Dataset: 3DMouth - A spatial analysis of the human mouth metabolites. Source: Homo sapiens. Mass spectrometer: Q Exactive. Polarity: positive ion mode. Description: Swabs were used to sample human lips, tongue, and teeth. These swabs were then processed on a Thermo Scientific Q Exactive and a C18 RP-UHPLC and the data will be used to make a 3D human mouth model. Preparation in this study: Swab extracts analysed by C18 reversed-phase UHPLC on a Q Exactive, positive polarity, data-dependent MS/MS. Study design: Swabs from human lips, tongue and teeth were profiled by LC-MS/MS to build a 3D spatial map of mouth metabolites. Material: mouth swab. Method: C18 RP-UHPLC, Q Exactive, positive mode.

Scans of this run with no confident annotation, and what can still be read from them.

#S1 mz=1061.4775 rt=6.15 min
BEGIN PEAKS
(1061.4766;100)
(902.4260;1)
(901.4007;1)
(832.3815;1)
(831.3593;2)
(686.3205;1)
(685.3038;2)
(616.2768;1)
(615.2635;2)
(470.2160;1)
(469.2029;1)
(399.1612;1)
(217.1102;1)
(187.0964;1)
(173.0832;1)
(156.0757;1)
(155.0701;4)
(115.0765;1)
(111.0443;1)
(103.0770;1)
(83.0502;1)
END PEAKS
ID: By mass alone: 115.0765 C6H11O2+, 83.0502 C5H7O+. No formula scored well. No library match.

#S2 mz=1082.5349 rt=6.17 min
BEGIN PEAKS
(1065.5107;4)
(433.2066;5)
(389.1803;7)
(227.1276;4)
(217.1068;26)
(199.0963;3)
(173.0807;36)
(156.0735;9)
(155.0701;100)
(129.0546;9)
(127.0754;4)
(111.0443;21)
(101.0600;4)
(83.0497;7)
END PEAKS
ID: Tentative composition C50H84NO24+. This ion alone may not settle the call. (p = 0.77).
Peak assignments: m/z 83.0497 C5H7O+; m/z 111.0443 C6H7O2+; m/z 127.0754 C7H11O2+; m/z 129.0546 C6H9O3+; m/z 389.1803 C18H29O9+; m/z 433.2066 C20H33O10+

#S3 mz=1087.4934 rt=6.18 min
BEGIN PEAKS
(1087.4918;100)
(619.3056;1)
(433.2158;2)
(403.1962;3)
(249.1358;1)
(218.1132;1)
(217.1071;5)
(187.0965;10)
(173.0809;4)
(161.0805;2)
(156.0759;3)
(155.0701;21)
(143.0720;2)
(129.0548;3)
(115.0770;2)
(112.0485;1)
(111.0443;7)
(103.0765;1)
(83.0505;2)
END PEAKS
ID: Tentative composition C50H80NaO24+. This ion alone may not settle the call. (p = 0.83).
Peak assignments: m/z 83.0505 C5H7O+; m/z 111.0443 C6H7O2+; m/z 129.0548 C6H9O3+; m/z 161.0805 C7H13O4+; m/z 187.0965 C9H15O4+; m/z 1087.4918 C50H80NaO24+ precursor

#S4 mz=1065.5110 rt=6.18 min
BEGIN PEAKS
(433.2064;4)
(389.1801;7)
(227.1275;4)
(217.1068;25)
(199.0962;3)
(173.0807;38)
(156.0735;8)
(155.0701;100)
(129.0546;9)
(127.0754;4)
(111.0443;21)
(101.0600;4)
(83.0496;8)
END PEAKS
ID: Tentative composition C50H81O24+. (p = 0.85).
Peak assignments: m/z 83.0496 C5H7O+; m/z 101.0600 C5H9O2+; m/z 111.0443 C6H7O2+; m/z 127.0754 C7H11O2+; m/z 129.0546 C6H9O3+; m/z 389.1801 C18H29O9+; m/z 433.2064 C20H33O10+

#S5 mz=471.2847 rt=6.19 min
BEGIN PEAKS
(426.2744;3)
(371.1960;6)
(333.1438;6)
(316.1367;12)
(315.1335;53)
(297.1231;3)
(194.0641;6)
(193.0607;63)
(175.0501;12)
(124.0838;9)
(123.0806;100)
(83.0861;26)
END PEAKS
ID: Tentative composition C27H39N2O5+. (p = 0.52).
Peak assignments: m/z 83.0861 C6H11+; m/z 123.0806 C8H11O+; m/z 175.0501 C9H7N2O2+; m/z 193.0607 C9H9N2O3+; m/z 315.1335 C17H19N2O4+; m/z 333.1438 C17H21N2O5+; m/z 371.1960 C21H27N2O4+

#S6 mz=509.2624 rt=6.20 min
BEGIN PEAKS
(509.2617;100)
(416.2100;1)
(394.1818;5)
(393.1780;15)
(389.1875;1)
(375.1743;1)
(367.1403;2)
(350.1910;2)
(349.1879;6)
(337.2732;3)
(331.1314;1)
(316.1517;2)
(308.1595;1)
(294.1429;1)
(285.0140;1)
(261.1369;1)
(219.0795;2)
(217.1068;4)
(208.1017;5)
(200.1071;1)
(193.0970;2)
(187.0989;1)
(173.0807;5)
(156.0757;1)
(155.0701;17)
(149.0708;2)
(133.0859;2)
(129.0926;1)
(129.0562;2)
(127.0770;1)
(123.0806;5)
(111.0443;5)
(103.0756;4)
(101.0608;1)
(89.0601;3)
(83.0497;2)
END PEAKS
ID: Ion C27H38N2NaO6+, likely [M+Na]+ of C27H38N2O6; structure open. This ion alone may not settle the call. (p = 0.75).
Peak assignments: m/z 83.0497 C5H7O+; m/z 101.0608 C5H9O2+; m/z 103.0756 C5H11O2+; m/z 111.0443 C6H7O2+; m/z 123.0806 C8H11O+; m/z 129.0562 C6H9O3+; m/z 129.0926 C7H13O2+; m/z 149.0708 C8H9N2O+; m/z 193.0970 C10H13N2O2+; m/z 200.1071 C13H14NO+; m/z 261.1369 C16H18N2Na+; m/z 285.0140 C11H6N2NaO6+; m/z 316.1517 C16H23NNaO4+; m/z 349.1879 C20H26N2NaO2+; m/z 393.1780 C21H26N2NaO4+; m/z 509.2617 C27H38N2NaO6+ precursor

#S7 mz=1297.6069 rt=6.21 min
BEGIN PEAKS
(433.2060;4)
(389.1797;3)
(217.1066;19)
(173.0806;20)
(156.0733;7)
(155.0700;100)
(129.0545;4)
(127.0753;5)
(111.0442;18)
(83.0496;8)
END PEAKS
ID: Tentative composition C60H97O30+. (p = 0.66).
Peak assignments: m/z 83.0496 C5H7O+; m/z 111.0442 C6H7O2+; m/z 127.0753 C7H11O2+

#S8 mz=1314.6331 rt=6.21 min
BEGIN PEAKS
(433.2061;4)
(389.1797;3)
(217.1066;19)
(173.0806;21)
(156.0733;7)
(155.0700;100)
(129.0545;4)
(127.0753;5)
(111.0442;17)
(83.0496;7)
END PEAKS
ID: Ion C60H100NO30+, likely [2M+NH4]+ of C30H48O15; structure open. Class: Carboxylic acids and derivatives. This ion alone may not settle the call. (p = 0.89).
Peak assignments: m/z 83.0496 C5H7O+; m/z 111.0442 C6H7O2+; m/z 127.0753 C7H11O2+

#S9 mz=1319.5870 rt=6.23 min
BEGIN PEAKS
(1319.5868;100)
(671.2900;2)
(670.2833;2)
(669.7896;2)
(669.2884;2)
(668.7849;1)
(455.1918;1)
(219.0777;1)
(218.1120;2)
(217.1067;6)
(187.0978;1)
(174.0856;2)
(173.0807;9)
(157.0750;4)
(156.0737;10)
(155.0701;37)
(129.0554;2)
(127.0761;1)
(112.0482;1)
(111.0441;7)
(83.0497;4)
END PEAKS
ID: Ion C60H96NaO30+, likely [2M+Na]+ of C30H48O15; structure open. Class: Carboxylic acids and derivatives. This ion alone may not settle the call. (p = 0.87).
Peak assignments: m/z 83.0497 C5H7O+; m/z 111.0441 C6H7O2+; m/z 129.0554 C6H9O3+; m/z 1319.5868 C60H96NaO30+ precursor

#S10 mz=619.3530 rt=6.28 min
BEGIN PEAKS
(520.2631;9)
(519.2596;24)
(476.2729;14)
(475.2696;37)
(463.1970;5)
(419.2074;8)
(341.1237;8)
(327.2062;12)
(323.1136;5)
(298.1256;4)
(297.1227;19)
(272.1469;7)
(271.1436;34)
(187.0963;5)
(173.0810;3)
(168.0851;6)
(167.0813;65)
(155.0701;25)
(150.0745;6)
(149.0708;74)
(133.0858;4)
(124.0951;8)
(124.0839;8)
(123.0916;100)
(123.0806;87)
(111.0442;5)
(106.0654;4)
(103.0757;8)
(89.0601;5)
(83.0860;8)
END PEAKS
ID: By mass alone: 123.0916 C7H11N2+, 89.0601 C4H9O2+, 83.0860 C6H11+. No formula scored well. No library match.

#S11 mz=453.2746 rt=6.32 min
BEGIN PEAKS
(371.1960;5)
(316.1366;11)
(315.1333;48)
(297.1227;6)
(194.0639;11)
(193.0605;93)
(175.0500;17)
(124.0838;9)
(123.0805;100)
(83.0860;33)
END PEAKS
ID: Tentative composition C27H37N2O4+. (p = 0.52).
Peak assignments: m/z 83.0860 C6H11+; m/z 123.0805 C8H11O+; m/z 175.0500 C9H7N2O2+; m/z 193.0605 C9H9N2O3+; m/z 297.1227 C17H17N2O3+; m/z 315.1333 C17H19N2O4+; m/z 371.1960 C21H27N2O4+

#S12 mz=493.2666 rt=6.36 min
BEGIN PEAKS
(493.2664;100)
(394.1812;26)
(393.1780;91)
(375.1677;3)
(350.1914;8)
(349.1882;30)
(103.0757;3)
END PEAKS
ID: Ion C27H38N2NaO5+, likely [M+Na]+ of C27H38N2O5; structure open. This ion alone may not settle the call. (p = 0.82).
Peak assignments: m/z 349.1882 C20H26N2NaO2+; m/z 393.1780 C21H26N2NaO4+; m/z 493.2664 C27H38N2NaO5+ precursor

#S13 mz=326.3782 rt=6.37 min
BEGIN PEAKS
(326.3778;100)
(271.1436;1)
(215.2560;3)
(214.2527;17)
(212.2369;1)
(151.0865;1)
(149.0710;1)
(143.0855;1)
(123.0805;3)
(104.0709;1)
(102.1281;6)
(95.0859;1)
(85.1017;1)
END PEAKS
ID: Tentative composition C22H48N+. (p = 0.77).
Peak assignments: m/z 85.1017 C6H13+; m/z 102.1281 C6H16N+; m/z 214.2527 C14H32N+; m/z 326.3778 C22H48N+ precursor

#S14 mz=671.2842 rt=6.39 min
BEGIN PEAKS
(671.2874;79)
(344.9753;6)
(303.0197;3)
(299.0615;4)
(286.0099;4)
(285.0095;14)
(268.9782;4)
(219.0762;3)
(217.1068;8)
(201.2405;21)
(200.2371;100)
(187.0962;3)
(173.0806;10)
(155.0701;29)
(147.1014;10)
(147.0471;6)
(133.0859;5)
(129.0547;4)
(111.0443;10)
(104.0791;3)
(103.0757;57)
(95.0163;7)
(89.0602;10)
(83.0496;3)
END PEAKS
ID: Tentative composition C30H48NaO15+. This ion alone may not settle the call.

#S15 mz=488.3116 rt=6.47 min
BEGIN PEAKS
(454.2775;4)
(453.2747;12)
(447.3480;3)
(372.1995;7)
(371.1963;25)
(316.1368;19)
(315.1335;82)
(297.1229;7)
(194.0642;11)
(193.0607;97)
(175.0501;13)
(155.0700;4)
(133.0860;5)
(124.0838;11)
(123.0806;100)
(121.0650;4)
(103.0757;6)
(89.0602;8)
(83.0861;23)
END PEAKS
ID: Ion C27H42N3O5+, likely [M+NH4]+ of C27H38N2O5; structure open. (p = 0.89).
Peak assignments: m/z 83.0861 C6H11+; m/z 103.0757 C5H11O2+; m/z 123.0806 C8H11O+; m/z 175.0501 C9H7N2O2+; m/z 193.0607 C9H9N2O3+; m/z 315.1335 C17H19N2O4+; m/z 371.1963 C21H27N2O4+; m/z 453.2747 C27H37N2O4+

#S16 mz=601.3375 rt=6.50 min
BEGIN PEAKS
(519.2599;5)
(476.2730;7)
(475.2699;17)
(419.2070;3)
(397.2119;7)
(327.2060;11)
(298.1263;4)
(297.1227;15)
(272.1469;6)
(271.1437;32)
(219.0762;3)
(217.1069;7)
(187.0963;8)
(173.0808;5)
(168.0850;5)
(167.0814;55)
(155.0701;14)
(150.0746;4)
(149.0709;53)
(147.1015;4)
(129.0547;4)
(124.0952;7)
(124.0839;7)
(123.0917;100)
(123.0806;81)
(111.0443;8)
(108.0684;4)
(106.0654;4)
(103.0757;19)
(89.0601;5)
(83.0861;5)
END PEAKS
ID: By mass alone: 123.0917 C7H11N2+, 83.0861 C6H11+. No formula scored well. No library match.
